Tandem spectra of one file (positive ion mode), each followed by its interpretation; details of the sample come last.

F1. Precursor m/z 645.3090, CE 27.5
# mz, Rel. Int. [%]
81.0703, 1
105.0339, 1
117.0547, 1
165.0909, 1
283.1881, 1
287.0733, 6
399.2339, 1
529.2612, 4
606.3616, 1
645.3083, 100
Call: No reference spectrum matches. No confident formula. By mass alone: 117.0547 C5H9O3+, 81.0703 C6H9+.

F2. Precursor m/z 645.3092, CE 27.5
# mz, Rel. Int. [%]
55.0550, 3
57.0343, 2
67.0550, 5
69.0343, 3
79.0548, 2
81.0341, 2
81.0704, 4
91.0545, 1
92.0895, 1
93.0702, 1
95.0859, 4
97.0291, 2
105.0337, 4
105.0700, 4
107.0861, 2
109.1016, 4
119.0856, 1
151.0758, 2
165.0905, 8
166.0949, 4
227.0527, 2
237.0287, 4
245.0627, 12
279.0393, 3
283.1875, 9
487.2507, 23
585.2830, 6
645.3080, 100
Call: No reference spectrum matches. No confident formula. By mass alone: 151.0758 C9H11O2+, 119.0856 C9H11+, 109.1016 C8H13+, 107.0861 C8H11+, 105.0700 C8H9+, 97.0291 C5H5O2+, 95.0859 C7H11+, 93.0702 C7H9+, 91.0545 C7H7+, 81.0704 C6H9+, 81.0341 C5H5O+, 79.0548 C6H7+.

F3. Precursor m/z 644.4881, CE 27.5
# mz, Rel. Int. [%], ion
55.0550, 22, C4H7+
57.0341, 23, C3H5O+
67.0549, 65, C5H7+
69.0704, 16, C5H9+
79.0547, 49, C6H7+
81.0705, 61, C6H9+
83.0496, 7, C5H7O+
91.0546, 46, C7H7+
92.0893, 8, 
93.0703, 53, C7H9+
95.0856, 43, C7H11+
105.0703, 37, C8H9+
107.0491, 8, C7H7O+
107.0856, 30, C8H11+
109.1013, 18, C8H13+
117.0701, 23, C9H9+
119.0854, 31, C9H11+
121.1012, 19, C9H13+
131.0853, 25, C10H11+
133.1008, 15, C10H13+
135.1165, 8, C10H15+
145.1011, 9, C11H13+
149.0954, 6, C10H13O+
219.1742, 93, C15H23O+
275.2001, 10, C18H27O2+
335.2574, 52, C21H35O3+
349.2370, 16, C21H33O4+
609.4489, 100, 
Call: Tentative composition C39H66NO6+. (p = 0.80).

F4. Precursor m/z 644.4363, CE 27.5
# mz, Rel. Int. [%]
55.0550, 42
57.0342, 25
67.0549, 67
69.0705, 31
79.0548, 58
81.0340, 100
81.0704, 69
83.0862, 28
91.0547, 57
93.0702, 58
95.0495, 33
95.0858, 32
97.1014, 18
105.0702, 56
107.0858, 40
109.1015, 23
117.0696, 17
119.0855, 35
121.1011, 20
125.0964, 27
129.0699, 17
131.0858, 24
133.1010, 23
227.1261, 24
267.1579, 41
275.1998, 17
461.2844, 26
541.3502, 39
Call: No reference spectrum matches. No confident formula. By mass alone: 133.1010 C10H13+, 131.0858 C10H11+, 129.0699 C10H9+, 125.0964 C8H13O+, 121.1011 C9H13+, 119.0855 C9H11+, 117.0696 C9H9+, 109.1015 C8H13+, 107.0858 C8H11+, 105.0702 C8H9+, 97.1014 C7H13+, 95.0858 C7H11+, 95.0495 C6H7O+, 93.0702 C7H9+, 91.0547 C7H7+, 83.0862 C6H11+, 81.0704 C6H9+, 81.0340 C5H5O+, 79.0548 C6H7+, 69.0705 C5H9+, 67.0549 C5H7+. Possible markers: 91.0547 (benzyl or tropylium).

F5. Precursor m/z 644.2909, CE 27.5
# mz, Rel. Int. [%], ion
85.0288, 10, C4H5O2+
91.0545, 10, C7H7+
107.0493, 12, C7H7O+
121.0649, 12, C8H9O+
129.0698, 11, C10H9+
137.0596, 10, C8H9O2+
151.0750, 13, C9H11O2+
153.0544, 8, C8H9O3+
157.0645, 10, C11H9O+
161.0596, 25, C10H9O2+
161.0957, 9, C11H13O+
163.0750, 9, C10H11O2+
167.0700, 48, C9H11O3+
175.0752, 9, C11H11O2+
181.0498, 9, C9H9O4+
181.0855, 42, C10H13O3+
189.0907, 37, C12H13O2+
225.0905, 9, C15H13O2+
253.0852, 8, C16H13O3+
257.1163, 8, 
283.0960, 9, C17H15O4+
285.1119, 14, C17H17O4+
315.1209, 9, 
317.1378, 9, C18H21O5+
343.1540, 9, C20H23O5+
360.1561, 27, C20H24O6+•
361.1637, 52, C20H25O6+
435.2005, 100, C23H31O8+
Call: Tentatively COc1cc(C2Oc3c(OC)cc(CCCO)cc3C2COC2OC(CO)C(O)C(O)C2O)cc(OC)c1OC(CO)CO or a related isomer (C30H42O14, [M+NH4]+). (p = 0.50).

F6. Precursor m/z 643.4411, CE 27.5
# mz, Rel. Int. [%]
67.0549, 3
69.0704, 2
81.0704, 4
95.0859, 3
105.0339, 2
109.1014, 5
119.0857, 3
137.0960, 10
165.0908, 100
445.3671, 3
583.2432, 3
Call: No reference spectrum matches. Candidate ion formulas, none certain: C35H63O10+, score 0.81. If right, neutral C35H62O10, [M+H]+. Under C35H63O10+: main product ions: 165.0908 C10H13O2+, 137.0960 C9H13O+, 109.1014 C8H13+, 81.0704 C6H9+.

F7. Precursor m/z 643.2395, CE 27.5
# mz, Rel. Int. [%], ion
411.1456, 7, 
412.1510, 5, C21H22N3O6+
425.1610, 16, 
426.1691, 9, 
438.1269, 3, 
439.1338, 13, C31H19O3+
440.1835, 6, 
441.1919, 41, 
452.1408, 3, 
453.1514, 18, 
467.1698, 25, C26H27O8+
468.1788, 17, 
469.1865, 15, 
481.1474, 17, C24H23N3O8+•
482.1573, 6, C24H24N3O8+
495.1620, 3, 
496.1719, 21, C25H26N3O8+
497.1786, 3, 
555.2244, 21, C31H31N4O6+ loss of C3H4O3
556.2307, 2, 
583.2178, 100, C32H31N4O7+ loss of C2H4O2
584.2230, 6, 
615.2437, 10, C33H35N4O8+ loss of CO
643.2378, 77, precursor
Call: Tentative composition C34H35N4O9+. (p = 0.81).

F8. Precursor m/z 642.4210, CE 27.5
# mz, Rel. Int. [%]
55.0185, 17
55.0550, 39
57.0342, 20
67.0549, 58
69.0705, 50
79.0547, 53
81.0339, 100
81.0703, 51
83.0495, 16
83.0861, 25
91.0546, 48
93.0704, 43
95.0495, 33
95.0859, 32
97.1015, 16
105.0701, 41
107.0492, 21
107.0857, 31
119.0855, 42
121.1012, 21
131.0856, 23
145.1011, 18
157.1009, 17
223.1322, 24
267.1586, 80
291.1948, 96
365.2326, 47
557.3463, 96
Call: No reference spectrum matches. Candidate ion formulas, none certain: C34H60NO10+, score 0.76. Under C34H60NO10+: peaks explained: 557.3463 C33H49O7+, 365.2326 C21H33O5+, 291.1948 C18H27O3+, 267.1586 C15H23O4+, 223.1322 C13H19O3+, 157.1009 C12H13+, 145.1011 C11H13+, 131.0856 C10H11+, 121.1012 C9H13+, 119.0855 C9H11+, 107.0857 C8H11+, 107.0492 C7H7O+, 105.0701 C8H9+, 97.1015 C7H13+, 95.0859 C7H11+, 95.0495 C6H7O+, 93.0704 C7H9+, 91.0546 C7H7+, 83.0861 C6H11+, 83.0495 C5H7O+, 81.0703 C6H9+, 81.0339 C5H5O+, 79.0547 C6H7+, 69.0705 C5H9+, 67.0549 C5H7+, 57.0342 C3H5O+, 55.0550 C4H7+, 55.0185 C3H3O+.

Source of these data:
Source given for the study: Prunus persica
Acquired on: Q Exactive
Title: Reference metabolome of Prunus persica, several tissues, redundant spectra removed
